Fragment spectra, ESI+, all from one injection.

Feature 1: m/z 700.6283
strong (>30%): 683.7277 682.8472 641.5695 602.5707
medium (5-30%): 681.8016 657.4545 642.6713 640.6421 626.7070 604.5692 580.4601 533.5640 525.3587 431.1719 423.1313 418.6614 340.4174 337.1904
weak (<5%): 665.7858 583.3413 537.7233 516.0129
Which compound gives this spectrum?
Best ion formula, uncertain: C42H86NO4S+. A better scan would help confirm this. Eluted at 1630 s.

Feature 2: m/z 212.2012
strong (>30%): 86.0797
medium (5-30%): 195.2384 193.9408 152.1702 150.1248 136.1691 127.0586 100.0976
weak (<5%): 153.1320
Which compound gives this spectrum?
Best ion formula, uncertain: C13H26NO+. Much of the strong signal is not assigned to this ion. Eluted at 1631 s.

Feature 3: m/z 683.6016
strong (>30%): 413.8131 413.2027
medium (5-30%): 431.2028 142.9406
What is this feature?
Best ion formula, uncertain: C42H83O4S+. A better scan would help confirm this. Much of the strong signal is not assigned to this ion. Eluted at 1631 s.

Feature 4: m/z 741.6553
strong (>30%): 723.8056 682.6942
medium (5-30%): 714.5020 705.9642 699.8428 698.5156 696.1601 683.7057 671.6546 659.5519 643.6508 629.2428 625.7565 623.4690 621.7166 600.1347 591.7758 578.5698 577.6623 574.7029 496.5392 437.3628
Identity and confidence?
Best ion formula, uncertain: C44H89N2O4S+. This ion alone may not settle the call. Eluted at 1633 s.

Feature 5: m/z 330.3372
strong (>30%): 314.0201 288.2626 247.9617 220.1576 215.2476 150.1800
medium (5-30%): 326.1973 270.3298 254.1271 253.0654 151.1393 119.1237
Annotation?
Best ion formula, uncertain: C20H44NO2+. Much of the strong signal is not assigned to this ion. Eluted at 1635 s.

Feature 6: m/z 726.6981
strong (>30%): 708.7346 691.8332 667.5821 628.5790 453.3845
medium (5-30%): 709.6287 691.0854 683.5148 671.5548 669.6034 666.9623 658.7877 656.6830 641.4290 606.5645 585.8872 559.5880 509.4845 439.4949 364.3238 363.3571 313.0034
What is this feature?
Best ion formula, uncertain: C45H92NO5+. Much of the strong signal is not assigned to this ion. Eluted at 1635 s.

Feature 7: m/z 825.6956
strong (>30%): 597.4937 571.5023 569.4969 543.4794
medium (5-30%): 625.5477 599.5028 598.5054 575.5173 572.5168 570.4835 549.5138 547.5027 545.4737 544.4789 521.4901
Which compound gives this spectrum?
Ion formula C51H94NaO6+; adduct and structure open. A better scan would help confirm this. Eluted at 1641 s.

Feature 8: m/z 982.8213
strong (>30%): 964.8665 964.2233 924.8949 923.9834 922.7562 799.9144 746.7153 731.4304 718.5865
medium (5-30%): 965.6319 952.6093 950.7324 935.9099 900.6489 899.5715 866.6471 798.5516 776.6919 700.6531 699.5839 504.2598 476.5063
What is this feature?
Best ion formula, uncertain: C58H113NO8P+. This ion alone may not settle the call. Eluted at 1643 s.

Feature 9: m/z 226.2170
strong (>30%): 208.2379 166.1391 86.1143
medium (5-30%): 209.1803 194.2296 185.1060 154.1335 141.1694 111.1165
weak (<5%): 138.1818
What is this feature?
Best ion formula, uncertain: C14H28NO+. A better scan would help confirm this. Much of the strong signal is not assigned to this ion. Eluted at 1644 s.

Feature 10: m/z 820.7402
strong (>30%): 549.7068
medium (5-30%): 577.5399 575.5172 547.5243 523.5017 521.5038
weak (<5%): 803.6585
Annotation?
Ion formula C51H98NO6+; adduct and structure open. A better scan would help confirm this. Eluted at 1645 s.

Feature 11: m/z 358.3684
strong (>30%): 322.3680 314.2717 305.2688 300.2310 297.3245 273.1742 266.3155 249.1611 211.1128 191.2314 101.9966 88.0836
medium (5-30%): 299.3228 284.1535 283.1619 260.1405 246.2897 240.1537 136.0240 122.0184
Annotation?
Best ion formula, uncertain: C22H48NO2+. Eluted at 1650 s.

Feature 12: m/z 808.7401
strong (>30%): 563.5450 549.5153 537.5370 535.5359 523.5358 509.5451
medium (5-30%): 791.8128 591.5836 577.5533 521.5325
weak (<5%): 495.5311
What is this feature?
Best ion formula, uncertain: C50H98NO6+. A better scan would help confirm this. Eluted at 1653 s.

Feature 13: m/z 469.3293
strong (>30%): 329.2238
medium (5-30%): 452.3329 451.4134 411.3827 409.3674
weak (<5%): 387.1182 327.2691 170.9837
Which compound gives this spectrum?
Best ion formula, uncertain: C28H46NaO4+. A better scan would help confirm this. Eluted at 1654 s.

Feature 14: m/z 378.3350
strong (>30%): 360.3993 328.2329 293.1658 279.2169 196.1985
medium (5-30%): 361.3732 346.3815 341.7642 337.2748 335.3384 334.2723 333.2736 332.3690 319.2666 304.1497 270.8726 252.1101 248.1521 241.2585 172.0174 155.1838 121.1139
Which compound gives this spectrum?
Ion formula C22H45NNaO2+; adduct and structure open. This ion alone may not settle the call. Much of the strong signal is not assigned to this ion. Eluted at 1657 s.

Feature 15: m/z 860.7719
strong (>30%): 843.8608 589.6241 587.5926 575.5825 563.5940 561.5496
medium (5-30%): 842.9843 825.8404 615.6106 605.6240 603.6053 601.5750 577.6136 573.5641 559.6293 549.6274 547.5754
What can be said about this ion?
Best ion formula, uncertain: C54H102NO6+. Eluted at 1658 s.

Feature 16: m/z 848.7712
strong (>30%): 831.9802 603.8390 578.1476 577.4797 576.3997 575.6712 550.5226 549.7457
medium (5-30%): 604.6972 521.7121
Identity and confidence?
Best ion formula, uncertain: C53H102NO6+. Much of the strong signal is not assigned to this ion. Eluted at 1665 s.

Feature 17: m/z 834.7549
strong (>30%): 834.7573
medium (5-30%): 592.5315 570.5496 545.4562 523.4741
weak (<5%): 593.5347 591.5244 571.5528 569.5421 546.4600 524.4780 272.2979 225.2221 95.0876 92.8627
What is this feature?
Best ion formula, uncertain: C52H100NO6+. A better scan would help confirm this. Eluted at 1665 s.

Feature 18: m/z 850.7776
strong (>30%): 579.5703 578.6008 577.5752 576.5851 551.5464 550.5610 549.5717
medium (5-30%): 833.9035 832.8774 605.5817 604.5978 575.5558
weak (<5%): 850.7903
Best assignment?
Best ion formula, uncertain: C53H102NO6+. What was isolated is the M+2 isotope of that ion. Eluted at 1670 s.

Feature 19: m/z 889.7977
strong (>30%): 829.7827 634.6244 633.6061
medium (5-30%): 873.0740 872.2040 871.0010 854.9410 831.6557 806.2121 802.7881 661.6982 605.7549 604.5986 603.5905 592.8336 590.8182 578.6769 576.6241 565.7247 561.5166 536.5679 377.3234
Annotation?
Best ion formula, uncertain: C55H105N2O6+. This ion alone may not settle the call. Eluted at 1672 s.

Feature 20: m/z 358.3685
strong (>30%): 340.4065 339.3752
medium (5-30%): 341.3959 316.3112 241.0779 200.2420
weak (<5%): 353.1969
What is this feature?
Best ion formula, uncertain: C22H48NO2+. Much of the strong signal is not assigned to this ion. Eluted at 1674 s.

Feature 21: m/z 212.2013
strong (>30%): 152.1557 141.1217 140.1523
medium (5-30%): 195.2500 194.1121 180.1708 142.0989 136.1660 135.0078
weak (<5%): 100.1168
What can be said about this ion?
Best ion formula, uncertain: C13H26NO+. Much of the strong signal is not assigned to this ion. Eluted at 1676 s.

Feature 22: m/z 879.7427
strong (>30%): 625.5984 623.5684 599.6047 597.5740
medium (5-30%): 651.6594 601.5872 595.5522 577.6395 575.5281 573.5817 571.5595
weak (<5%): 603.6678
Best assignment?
Best ion formula, uncertain: C55H100NaO6+. A better scan would help confirm this. Eluted at 1677 s.

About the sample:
Species: Homo sapiens
Acquired on: LTQ Orbitrap Velos
Study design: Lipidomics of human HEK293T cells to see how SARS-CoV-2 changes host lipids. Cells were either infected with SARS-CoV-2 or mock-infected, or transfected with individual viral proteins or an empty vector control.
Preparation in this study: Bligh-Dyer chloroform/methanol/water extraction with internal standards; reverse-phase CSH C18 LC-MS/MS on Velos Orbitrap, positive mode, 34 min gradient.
Sample metadata: treatment: viral protein orf9b plasmid; material: cells; strain: HEK293T; time: 48 h
Dataset: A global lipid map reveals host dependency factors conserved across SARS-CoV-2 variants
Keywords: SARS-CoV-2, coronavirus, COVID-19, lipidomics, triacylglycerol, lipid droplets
